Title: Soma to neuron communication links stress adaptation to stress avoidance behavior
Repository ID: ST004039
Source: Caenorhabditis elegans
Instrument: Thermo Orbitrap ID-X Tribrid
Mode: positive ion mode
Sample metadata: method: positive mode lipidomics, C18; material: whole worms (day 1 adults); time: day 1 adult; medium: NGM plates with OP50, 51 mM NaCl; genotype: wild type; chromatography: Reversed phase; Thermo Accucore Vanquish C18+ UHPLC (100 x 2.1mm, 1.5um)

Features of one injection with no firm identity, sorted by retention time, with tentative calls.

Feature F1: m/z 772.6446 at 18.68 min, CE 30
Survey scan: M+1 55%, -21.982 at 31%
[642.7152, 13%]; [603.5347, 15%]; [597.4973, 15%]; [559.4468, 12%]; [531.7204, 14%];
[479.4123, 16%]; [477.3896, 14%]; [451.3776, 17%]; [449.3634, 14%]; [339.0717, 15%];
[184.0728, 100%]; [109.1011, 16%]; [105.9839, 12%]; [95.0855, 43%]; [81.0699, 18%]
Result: Fragments with one fitting formula: 109.1011 C8H13+, 95.0855 C7H11+, 81.0699 C6H9+.

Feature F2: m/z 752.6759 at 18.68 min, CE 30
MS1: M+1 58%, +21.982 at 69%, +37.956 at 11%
[184.0735, 9%]; [150.1595, 9%]; [112.1216, 9%]; [88.1119, 100%] C5H14N+
Result: Best ion formula, uncertain: C46H90NO6+.

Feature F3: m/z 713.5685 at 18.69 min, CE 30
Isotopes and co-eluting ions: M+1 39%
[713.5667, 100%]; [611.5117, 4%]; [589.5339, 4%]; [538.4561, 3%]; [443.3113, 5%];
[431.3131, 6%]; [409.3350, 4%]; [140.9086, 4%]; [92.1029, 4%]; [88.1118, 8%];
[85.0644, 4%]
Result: Best ion formula, uncertain: C43H78NaO6+. Another ion of the same compound would help confirm this.

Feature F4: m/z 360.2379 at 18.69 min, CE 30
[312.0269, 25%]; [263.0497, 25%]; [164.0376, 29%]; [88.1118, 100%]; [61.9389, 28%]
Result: Best ion formula, uncertain: C18H34NO6+. A better scan would help confirm this. Some main peaks are unassigned, so the spectrum may be mixed. The spectrum may be mixed.

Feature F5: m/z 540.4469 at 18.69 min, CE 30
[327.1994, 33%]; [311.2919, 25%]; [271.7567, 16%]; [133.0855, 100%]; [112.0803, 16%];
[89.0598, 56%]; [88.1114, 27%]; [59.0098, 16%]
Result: Best ion formula, uncertain: C28H62NO8+. Class: Organooxygen compounds. The spectrum may be mixed.

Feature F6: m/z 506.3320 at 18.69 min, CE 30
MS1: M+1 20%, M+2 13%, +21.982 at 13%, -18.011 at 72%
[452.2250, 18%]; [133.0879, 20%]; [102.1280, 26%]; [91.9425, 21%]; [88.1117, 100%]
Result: Fragments with one fitting formula: 88.1117 C5H14N+. Tentative formulas, best first: C25H48NO9+ (score 0.35, explains 51%).

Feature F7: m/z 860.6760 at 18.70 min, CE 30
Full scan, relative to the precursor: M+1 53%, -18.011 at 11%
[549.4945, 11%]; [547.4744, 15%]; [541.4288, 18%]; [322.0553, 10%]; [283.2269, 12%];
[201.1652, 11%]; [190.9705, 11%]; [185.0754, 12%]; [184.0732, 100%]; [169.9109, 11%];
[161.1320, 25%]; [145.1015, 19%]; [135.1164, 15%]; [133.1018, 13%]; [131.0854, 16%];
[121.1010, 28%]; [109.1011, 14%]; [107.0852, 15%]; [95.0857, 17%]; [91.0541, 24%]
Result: Fragments with one fitting formula: 161.1320 C12H17+, 135.1164 C10H15+, 131.0854 C10H11+, 121.1010 C9H13+, 109.1011 C8H13+, 107.0852 C8H11+, 95.0857 C7H11+, 91.0541 C7H7+. Possible markers: 91.0541 (benzyl or tropylium).

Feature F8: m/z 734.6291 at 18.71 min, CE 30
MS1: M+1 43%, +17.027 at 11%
[475.3761, 94%] C30H51O4+; [437.3635, 81%]; [400.3940, 74%] C28H50N+; [193.1408, 83%]; [172.1871, 80%];
[135.1172, 99%] C10H15+; [95.0854, 100%] C7H11+
Result: Best ion formula, uncertain: C45H84NO6+.

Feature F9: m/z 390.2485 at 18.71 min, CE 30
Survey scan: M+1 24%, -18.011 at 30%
[306.7372, 5%]; [167.0342, 10%] C8H7O4+; [165.0723, 4%]; [149.0231, 100%] C8H5O3+; [121.0663, 5%];
[88.1120, 15%] C5H14N+; [71.0856, 12%] C5H11+; [57.0699, 8%] C4H9+
Result: Best ion formula, uncertain: C19H36NO7+. Another ion of the same compound would help confirm this.

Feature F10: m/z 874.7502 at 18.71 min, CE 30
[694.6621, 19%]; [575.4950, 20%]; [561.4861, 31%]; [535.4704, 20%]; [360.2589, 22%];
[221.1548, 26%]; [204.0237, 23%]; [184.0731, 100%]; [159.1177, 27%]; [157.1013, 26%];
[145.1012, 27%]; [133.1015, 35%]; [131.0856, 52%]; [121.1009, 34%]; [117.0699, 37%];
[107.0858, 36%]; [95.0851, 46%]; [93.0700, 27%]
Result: Fragments with one fitting formula: 157.1013 C12H13+, 145.1012 C11H13+, 131.0856 C10H11+, 121.1009 C9H13+, 117.0699 C9H9+, 107.0858 C8H11+, 95.0851 C7H11+, 93.0700 C7H9+. The spectrum may be mixed.

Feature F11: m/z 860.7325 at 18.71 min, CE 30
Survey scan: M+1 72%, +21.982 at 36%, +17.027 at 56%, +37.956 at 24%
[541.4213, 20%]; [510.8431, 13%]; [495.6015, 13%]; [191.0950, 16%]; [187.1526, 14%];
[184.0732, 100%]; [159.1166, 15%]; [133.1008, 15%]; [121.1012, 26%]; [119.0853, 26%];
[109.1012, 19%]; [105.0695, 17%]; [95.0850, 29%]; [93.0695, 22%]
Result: Fragments with one fitting formula: 159.1166 C12H15+, 133.1008 C10H13+, 121.1012 C9H13+, 119.0853 C9H11+, 109.1012 C8H13+, 105.0695 C8H9+, 95.0850 C7H11+, 93.0695 C7H9+.

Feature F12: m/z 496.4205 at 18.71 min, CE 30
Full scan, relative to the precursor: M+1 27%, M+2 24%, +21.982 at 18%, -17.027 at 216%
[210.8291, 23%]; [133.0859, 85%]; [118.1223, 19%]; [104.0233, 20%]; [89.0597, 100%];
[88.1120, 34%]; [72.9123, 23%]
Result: Best ion formula, uncertain: C26H58NO7+.

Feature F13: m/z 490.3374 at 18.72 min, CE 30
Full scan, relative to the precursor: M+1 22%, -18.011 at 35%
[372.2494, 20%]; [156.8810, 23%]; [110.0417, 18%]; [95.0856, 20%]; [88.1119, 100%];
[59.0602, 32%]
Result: Fragments with one fitting formula: 95.0856 C7H11+, 88.1119 C5H14N+, 59.0602 C2H7N2+.

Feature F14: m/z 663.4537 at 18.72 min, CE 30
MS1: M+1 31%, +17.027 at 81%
[663.4517, 5%] C42H64O4P+ (precursor); [610.4122, 5%]; [607.3896, 20%] C38H56O4P+ (loss of C4H8); [552.3284, 6%]; [551.3284, 57%] C34H48O4P+;
[496.2606, 8%]; [495.2657, 100%] C30H40O4P+; [439.2016, 22%] C26H32O4P+
Result: Likely Tris(2,4-di-tert-butylphenyl)phosphate, CC(C)(C)c1ccc(OP(=O)(Oc2ccc(C(C)(C)C)cc2C(C)(C)C)Oc2ccc(C(C)(C)C)cc2C(C)(C)C)c(C(C)(C)C)c1 (C42H63O4P, [M+H]+). Class: Organic phosphoric acids and derivatives.
Ranked candidates for C42H63O4P [M+H]+: Tris(2,4-di-tert-butylphenyl)phosphate, CC(C)(C)c1ccc(OP(=O)(Oc2ccc(C(C)(C)C)cc2C(C)(C)C)Oc2ccc(C(C)(C)C)cc2C(C)(C)C)c(C(C)(C)C)c1 (0.83) | something else (0.17)

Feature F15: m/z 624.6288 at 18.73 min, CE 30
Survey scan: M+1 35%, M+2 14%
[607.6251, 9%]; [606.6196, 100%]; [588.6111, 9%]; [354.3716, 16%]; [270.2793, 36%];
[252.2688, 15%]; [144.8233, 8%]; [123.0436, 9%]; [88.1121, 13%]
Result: Composition C40H82NO3+; not identified further.

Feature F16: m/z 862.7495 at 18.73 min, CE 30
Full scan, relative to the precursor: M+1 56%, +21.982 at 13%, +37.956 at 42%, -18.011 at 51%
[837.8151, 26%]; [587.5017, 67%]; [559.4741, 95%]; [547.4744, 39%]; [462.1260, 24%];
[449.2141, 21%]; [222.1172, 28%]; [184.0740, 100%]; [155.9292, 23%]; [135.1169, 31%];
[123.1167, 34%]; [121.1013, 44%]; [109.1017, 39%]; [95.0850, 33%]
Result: Fragments with one fitting formula: 135.1169 C10H15+, 123.1167 C9H15+, 121.1013 C9H13+, 95.0850 C7H11+.

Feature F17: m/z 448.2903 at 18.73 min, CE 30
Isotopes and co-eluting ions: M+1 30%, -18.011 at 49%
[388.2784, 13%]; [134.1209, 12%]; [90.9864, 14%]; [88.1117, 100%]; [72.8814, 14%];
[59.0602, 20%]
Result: Fragments with one fitting formula: 88.1117 C5H14N+, 59.0602 C2H7N2+.

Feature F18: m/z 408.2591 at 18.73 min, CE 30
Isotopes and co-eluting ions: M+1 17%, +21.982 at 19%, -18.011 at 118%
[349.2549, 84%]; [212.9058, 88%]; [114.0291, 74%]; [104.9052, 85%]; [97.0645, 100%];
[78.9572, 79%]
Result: Best ion formula, uncertain: C19H38NO8+. A better scan would help confirm this. Some main peaks are unassigned, so the spectrum may be mixed.

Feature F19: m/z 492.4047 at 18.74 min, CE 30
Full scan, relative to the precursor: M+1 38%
[216.2425, 9%]; [102.1273, 100%] C6H16N+; [88.1119, 25%] C5H14N+; [76.8893, 7%]
Result: Best ion formula, uncertain: C30H54NO4+. A better scan would help confirm this.

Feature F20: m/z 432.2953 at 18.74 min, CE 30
[331.9629, 17%]; [159.0663, 26%]; [130.8358, 14%]; [119.0847, 18%] C9H11+; [109.0641, 14%] C7H9O+;
[88.1119, 100%] C5H14N+; [74.0963, 20%] C4H12N+; [59.0601, 19%]
Result: Best ion formula, uncertain: C22H42NO7+. A better scan would help confirm this. The spectrum may be mixed.

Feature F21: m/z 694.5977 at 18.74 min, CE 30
[409.3301, 100%] C25H45O4+; [381.6839, 34%]; [276.9348, 27%]; [250.2503, 32%]; [124.9027, 29%];
[88.1121, 30%]
Result: Composition C42H80NO6+; not identified further. Class: Glycerolipids. A better scan would help confirm this. The spectrum may be mixed.

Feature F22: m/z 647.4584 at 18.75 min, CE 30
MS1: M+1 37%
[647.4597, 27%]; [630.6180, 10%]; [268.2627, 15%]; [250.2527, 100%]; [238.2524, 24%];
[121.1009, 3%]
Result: Best ion formula, uncertain: C42H64O3P+. A better scan would help confirm this. Some main peaks are unassigned, so the spectrum may be mixed.
